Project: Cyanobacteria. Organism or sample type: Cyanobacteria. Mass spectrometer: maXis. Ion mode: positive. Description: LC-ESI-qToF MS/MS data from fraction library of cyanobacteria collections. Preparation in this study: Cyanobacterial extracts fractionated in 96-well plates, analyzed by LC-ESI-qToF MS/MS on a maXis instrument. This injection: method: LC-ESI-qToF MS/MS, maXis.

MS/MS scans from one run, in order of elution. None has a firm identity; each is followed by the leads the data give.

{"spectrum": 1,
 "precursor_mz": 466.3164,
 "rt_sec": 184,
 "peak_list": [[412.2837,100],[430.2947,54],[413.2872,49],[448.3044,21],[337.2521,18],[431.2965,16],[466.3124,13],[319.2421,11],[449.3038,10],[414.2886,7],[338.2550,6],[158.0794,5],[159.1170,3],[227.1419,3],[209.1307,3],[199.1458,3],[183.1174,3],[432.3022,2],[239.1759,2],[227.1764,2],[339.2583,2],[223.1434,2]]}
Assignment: Likely glycocholic acid, CC(CCC(=O)NCC(=O)O)C1CCC2C3C(O)CC4CC(O)CCC4(C)C3CC(O)C12C (C26H43NO6, [M+H]+). Class: Steroids and steroid derivatives. Estimated probability 0.89.
Structure candidates for C26H43NO6 [M+H]+, most likely first: glycocholic acid, CC(CCC(=O)NCC(=O)O)C1CCC2C3C(O)CC4CC(O)CCC4(C)C3CC(O)C12C 0.89 | other 0.11
Fragment ions: m/z 466.3124 C26H44NO6+ (precursor) | m/z 448.3044 C26H42NO5+ (loss of H2O) | m/z 430.2947 C26H40NO4+ (loss of 2 H2O) | m/z 412.2837 C26H38NO3+ (loss of 3 H2O) | m/z 337.2521 C24H33O+ (loss of C2H11NO5) | m/z 319.2421 C24H31+ (loss of C2H13NO6) | m/z 158.0794 C7H12NO3+ (*C(C)CCC(=O)NCC(=O)O)

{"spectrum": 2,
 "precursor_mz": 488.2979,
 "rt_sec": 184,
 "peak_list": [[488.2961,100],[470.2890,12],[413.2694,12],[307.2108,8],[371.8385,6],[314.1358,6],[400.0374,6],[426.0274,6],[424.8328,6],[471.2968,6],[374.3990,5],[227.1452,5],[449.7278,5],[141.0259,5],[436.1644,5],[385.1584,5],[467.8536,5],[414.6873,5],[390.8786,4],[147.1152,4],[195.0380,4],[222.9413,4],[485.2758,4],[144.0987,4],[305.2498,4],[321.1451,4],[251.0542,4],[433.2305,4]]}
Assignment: Tentative composition C26H43NNaO6+.

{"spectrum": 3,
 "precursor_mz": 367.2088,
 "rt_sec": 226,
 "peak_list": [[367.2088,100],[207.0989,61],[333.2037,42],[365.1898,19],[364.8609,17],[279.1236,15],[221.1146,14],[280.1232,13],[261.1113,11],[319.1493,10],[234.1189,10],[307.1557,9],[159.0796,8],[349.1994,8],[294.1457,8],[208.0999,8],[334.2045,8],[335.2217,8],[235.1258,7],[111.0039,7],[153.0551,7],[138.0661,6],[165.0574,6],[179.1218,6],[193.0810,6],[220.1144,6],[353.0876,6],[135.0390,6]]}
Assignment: The ion is C18H32NaO6+. This scan alone may not settle the call.

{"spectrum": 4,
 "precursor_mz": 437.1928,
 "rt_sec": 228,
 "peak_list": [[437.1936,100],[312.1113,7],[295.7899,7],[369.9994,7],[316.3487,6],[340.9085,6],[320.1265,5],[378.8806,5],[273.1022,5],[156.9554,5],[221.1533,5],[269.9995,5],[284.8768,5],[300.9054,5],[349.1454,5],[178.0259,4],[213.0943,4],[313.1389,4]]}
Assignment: Tentative composition C24H30NaO6+. This ion alone may not settle the call.

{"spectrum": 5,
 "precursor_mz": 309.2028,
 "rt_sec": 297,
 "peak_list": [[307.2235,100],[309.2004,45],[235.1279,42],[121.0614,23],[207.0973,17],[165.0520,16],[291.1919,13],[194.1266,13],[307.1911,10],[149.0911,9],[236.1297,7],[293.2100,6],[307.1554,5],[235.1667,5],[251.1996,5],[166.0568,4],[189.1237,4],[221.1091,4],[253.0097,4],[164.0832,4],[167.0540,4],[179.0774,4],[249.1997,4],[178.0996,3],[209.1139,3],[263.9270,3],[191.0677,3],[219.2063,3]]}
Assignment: Ion C16H30NaO4+, likely [M+Na]+ of C16H30O4; structure open. This scan alone may not settle the call. Estimated probability 0.79.
Fragment ions: m/z 309.2004 C16H30NaO4+ (precursor) | m/z 291.1919 C16H28NaO3+ (loss of H2O) | m/z 235.1279 C12H20NaO3+ (loss of C4H10O) | m/z 207.0973 C10H16NaO3+ (loss of C6H14O) | m/z 189.1237 C11H18NaO+ (loss of C5H12O3) | m/z 165.0520 C7H10NaO3+ (loss of C9H20O) | m/z 121.0614 C6H10NaO+ (loss of C10H20O3)

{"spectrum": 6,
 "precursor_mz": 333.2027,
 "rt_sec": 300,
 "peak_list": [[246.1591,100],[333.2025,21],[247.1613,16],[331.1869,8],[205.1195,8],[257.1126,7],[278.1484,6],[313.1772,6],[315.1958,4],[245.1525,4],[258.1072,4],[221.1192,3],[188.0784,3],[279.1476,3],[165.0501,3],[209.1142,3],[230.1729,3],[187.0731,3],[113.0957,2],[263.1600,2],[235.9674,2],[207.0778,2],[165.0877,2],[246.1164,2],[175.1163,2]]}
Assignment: Ion C18H30NaO4+, likely [M+Na]+ of C18H30O4; structure open. This scan alone may not settle the call. Estimated probability 0.72.
Fragment ions: m/z 333.2025 C18H30NaO4+ (precursor) | m/z 205.1195 C11H18NaO2+ (loss of C7H12O2)

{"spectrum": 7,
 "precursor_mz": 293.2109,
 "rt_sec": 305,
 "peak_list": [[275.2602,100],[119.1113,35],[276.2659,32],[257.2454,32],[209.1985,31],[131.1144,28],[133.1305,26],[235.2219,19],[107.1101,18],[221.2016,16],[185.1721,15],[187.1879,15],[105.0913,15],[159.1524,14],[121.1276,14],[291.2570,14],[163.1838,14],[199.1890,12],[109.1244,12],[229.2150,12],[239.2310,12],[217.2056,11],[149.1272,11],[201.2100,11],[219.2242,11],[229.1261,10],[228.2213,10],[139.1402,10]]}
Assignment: Tentative composition C18H29O3+. This scan alone may not settle the call. Some main peaks are unassigned, so the spectrum may be mixed.

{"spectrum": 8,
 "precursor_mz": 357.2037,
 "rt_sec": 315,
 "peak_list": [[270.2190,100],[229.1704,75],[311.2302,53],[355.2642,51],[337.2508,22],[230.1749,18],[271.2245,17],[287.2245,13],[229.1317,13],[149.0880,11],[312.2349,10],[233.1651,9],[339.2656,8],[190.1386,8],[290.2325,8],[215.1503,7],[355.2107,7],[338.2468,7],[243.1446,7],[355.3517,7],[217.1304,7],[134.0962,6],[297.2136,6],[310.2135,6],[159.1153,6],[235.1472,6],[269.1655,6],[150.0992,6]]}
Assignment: Tentative composition C20H30NaO4+. This scan alone may not settle the call. Some main peaks are unassigned, so the spectrum may be mixed.

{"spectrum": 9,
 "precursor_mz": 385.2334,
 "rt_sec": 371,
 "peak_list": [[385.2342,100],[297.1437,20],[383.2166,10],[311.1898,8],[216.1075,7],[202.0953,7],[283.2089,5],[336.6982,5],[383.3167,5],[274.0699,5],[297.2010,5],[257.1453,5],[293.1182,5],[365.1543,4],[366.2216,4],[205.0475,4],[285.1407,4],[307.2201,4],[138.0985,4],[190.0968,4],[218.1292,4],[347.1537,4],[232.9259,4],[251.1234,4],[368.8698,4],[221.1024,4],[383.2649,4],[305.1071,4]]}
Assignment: Tentative composition C22H34NaO4+. This scan alone may not settle the call.

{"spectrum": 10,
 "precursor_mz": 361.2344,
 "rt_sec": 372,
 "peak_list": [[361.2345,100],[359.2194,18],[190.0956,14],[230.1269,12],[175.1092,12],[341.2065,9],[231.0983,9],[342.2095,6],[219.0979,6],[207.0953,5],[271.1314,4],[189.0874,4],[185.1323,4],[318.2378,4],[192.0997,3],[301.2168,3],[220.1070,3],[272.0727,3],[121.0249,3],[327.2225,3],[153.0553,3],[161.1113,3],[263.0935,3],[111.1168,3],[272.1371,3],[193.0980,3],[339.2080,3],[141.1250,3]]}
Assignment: Tentative composition C22H33O4+. This scan alone may not settle the call.

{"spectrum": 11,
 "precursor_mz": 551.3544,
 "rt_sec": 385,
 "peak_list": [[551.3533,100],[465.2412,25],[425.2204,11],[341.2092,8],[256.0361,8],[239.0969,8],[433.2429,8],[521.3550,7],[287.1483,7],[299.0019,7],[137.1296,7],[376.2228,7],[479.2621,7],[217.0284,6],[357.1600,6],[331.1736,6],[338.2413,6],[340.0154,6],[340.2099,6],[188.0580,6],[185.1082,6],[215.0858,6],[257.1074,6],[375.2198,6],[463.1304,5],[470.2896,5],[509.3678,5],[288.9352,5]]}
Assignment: Tentative composition C29H52NaO8+. This ion alone may not settle the call.

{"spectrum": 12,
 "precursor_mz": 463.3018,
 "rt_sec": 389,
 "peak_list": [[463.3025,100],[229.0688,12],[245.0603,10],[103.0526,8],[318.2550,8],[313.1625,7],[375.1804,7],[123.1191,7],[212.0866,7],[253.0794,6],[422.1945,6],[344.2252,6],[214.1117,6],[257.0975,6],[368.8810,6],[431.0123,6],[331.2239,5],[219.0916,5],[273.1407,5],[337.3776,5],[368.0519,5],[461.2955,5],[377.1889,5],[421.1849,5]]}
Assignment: Tentative composition C25H44NaO6+. This ion alone may not settle the call.

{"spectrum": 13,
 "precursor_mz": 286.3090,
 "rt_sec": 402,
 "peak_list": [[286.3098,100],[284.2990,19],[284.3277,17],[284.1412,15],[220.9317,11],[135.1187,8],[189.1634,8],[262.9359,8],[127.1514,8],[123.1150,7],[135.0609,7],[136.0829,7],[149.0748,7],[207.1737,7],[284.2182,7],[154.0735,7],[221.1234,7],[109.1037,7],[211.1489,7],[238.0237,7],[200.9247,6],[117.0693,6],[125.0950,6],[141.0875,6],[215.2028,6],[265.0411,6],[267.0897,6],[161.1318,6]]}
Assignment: Tentative composition C18H40NO+. This scan alone may not settle the call.

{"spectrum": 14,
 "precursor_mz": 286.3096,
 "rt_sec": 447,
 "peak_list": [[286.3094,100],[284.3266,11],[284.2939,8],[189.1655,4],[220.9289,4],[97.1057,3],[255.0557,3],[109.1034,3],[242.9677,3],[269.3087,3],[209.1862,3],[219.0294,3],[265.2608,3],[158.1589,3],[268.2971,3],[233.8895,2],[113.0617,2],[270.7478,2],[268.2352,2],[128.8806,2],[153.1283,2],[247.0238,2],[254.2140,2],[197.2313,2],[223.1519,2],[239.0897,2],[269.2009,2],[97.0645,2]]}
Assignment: Tentative composition C18H40NO+. This scan alone may not settle the call.

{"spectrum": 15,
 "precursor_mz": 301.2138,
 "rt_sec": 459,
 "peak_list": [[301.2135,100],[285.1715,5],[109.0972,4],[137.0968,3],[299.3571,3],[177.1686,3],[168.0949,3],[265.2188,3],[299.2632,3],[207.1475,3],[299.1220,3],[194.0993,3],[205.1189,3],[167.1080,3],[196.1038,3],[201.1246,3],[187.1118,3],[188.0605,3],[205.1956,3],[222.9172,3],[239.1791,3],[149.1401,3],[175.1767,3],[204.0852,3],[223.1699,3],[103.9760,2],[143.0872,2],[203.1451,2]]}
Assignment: Tentative composition C20H29O2+. This scan alone may not settle the call.

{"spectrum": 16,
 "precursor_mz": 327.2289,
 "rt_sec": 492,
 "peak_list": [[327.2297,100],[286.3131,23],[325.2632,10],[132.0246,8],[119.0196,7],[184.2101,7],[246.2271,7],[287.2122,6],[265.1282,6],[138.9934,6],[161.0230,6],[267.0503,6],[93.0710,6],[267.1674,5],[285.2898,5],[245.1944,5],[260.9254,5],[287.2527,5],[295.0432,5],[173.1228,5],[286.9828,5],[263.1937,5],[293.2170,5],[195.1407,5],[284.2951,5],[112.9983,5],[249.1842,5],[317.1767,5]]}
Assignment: Tentative composition C20H32NaO2+. This ion alone may not settle the call.

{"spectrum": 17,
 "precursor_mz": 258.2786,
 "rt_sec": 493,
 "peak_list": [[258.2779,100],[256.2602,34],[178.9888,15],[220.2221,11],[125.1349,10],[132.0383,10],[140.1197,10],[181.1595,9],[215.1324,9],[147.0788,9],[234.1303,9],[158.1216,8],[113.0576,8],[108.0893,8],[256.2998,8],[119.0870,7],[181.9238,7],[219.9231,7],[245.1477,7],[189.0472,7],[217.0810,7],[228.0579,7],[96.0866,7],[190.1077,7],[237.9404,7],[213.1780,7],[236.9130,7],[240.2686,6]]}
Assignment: Tentative composition C16H36NO+. This scan alone may not settle the call.

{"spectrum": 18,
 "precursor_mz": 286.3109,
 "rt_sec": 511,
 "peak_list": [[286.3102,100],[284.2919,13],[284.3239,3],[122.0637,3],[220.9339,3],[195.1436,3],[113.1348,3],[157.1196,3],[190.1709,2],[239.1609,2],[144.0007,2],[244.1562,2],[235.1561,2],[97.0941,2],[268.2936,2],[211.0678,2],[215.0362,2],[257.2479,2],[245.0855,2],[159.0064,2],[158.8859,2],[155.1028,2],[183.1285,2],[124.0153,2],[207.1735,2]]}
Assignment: Tentative composition C18H40NO+. This scan alone may not settle the call.

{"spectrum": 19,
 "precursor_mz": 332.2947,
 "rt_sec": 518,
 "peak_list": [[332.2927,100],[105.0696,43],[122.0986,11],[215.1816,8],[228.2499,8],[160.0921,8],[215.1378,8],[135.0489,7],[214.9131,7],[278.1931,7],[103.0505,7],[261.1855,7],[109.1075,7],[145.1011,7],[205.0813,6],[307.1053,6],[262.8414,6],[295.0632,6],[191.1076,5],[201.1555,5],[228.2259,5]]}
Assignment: Tentative composition C22H38NO+.
